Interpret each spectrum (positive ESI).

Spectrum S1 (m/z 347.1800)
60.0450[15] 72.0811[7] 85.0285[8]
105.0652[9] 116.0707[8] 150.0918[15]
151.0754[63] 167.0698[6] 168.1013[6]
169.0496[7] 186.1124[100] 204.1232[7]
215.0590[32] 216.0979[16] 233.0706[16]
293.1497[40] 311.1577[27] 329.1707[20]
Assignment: Formula candidates: C15H27N2O7+ (score 0.69, explains 84%). If right, neutral C15H26N2O7, [M+H]+. If C15H27N2O7+: fragment formulas: 329.1707 C15H25N2O6+, 293.1497 C15H21N2O4+, 204.1232 C9H18NO4+, 186.1124 C9H16NO3+, 169.0496 C8H9O4+, 168.1013 C9H14NO2+, 167.0698 C9H11O3+, 151.0754 C9H11O2+, 150.0918 C9H12NO+, 116.0707 C5H10NO2+, 105.0652 C3H9N2O2+, 85.0285 C4H5O2+, 72.0811 C4H10N+, 60.0450 C2H6NO+. Losses from the precursor: H2O to 329.1707, 3 H2O to 293.1497. RT = 43 s

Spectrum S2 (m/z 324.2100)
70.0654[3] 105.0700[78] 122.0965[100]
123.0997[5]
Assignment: Formula candidates: C17H30N3OS+ (score 0.60, explains 86%). If right, neutral C17H29N3OS, [M+H]+. If C17H30N3OS+: fragment formulas: 122.0965 C8H12N+, 105.0700 C8H9+. RT = 47 s

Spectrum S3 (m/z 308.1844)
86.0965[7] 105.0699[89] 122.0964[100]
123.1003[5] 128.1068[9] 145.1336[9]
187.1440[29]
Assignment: Formula candidates: C17H26NO4+ (score 0.14, explains 74%). Small ions: 122.0964 C8H12N+, 105.0699 C8H9+, 86.0965 C5H12N+. RT = 49 s

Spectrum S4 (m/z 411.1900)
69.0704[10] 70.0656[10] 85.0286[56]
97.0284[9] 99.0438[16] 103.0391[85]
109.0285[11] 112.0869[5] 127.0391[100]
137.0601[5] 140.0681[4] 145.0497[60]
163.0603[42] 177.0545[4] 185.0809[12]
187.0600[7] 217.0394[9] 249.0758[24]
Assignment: Formula candidates: C23H27N2O5+ (score 0.17, explains 95%). Small ions: 103.0391 C4H7O3+, 85.0286 C4H5O2+, 70.0656 C4H8N+, 69.0704 C5H9+. RT = 103 s

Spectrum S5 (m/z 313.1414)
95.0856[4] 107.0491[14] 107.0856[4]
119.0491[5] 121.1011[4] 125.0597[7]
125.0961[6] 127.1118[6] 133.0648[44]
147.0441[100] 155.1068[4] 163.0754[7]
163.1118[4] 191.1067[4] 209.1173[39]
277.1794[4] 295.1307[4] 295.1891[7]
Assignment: Tentative composition C19H21O4+. The call may need more than this one scan. RT = 205 s.
Peaks: m/z 95.0856 C7H11+; m/z 107.0491 C7H7O+; m/z 119.0491 C8H7O+; m/z 125.0597 C7H9O2+; m/z 127.1118 C8H15O+; m/z 133.0648 C9H9O+; m/z 147.0441 C9H7O2+; m/z 163.0754 C10H11O2+; m/z 163.1118 C11H15O+; m/z 191.1067 C12H15O2+; m/z 209.1173 C12H17O3+

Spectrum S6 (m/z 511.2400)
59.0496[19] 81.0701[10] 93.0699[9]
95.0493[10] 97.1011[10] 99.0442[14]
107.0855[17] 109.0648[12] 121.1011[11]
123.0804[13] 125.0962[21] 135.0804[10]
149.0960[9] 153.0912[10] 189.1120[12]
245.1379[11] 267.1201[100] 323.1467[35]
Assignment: Small ions: 107.0855 C8H11+, 97.1011 C7H13+, 95.0493 C6H7O+, 93.0699 C7H9+, 81.0701 C6H9+, 59.0496 C3H7O+. RT = 236 s

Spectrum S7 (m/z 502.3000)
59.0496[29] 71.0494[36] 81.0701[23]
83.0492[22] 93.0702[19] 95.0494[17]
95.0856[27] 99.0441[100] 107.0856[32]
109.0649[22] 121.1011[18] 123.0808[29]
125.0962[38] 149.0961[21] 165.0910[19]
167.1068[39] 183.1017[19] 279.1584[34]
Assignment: Tentative composition C25H44NO9+. Another ion of the same compound would help confirm this. RT = 238 s.
Peaks: m/z 59.0496 C3H7O+; m/z 71.0494 C4H7O+; m/z 81.0701 C6H9+; m/z 83.0492 C5H7O+; m/z 93.0702 C7H9+; m/z 95.0494 C6H7O+; m/z 95.0856 C7H11+; m/z 99.0441 C5H7O2+; m/z 107.0856 C8H11+; m/z 109.0649 C7H9O+; m/z 149.0961 C10H13O+; m/z 165.0910 C10H13O2+; m/z 167.1068 C10H15O2+; m/z 183.1017 C10H15O3+; m/z 279.1584 C16H23O4+

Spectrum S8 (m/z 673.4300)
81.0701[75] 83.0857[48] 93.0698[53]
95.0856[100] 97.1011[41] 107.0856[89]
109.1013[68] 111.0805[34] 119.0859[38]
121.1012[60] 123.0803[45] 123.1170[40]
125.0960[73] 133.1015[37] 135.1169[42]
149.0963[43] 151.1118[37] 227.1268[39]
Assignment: Formula candidates: C39H61O9+ (score 0.50, explains 100%). Small ions: 149.0963 C10H13O+, 135.1169 C10H15+, 123.1170 C9H15+, 119.0859 C9H11+, 109.1013 C8H13+, 107.0856 C8H11+, 97.1011 C7H13+, 95.0856 C7H11+, 93.0698 C7H9+, 83.0857 C6H11+, 81.0701 C6H9+. RT = 309 s

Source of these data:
Organism: Homo sapiens
Instrument: Q Exactive
Preparation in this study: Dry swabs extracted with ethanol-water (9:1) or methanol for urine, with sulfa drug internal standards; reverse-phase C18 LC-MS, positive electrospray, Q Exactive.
Method: C18 positive ESI, Q Exactive
Clinical group: healthy
Extract: ethanol-water (9:1)
Material: anal region
Project: Amerindians UrbanizationGradient
MassIVE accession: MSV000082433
